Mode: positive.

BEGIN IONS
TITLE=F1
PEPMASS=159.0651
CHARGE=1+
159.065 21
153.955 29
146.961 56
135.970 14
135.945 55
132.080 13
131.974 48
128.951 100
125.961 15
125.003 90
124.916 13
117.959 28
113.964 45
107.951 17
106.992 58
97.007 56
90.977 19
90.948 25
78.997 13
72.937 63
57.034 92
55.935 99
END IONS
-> Tentative composition C7H11O4+. A better scan would help confirm this. Much of the strong signal is not assigned to this ion. RT 3.3 min.

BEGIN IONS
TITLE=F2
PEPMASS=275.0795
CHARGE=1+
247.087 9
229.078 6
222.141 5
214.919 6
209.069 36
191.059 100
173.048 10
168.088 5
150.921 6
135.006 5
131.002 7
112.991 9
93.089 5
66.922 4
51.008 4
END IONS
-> Reads as metal adduct ion. RT 3.4 min.

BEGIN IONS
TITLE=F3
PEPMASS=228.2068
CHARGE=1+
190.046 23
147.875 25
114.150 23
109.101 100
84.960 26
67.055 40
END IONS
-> Tentative composition C12H26N3O+. A better scan would help confirm this. RT 3.4 min.
Peak assignments: m/z 67.055 C5H7+; m/z 109.101 C8H13+

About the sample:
Organism: Mus musculus
Mass spectrometer: Q Exactive
Preparation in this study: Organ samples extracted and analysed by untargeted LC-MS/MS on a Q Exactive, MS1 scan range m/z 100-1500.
Sex: female
Dataset: ABX 3D Mouse Plates 22-28
MassIVE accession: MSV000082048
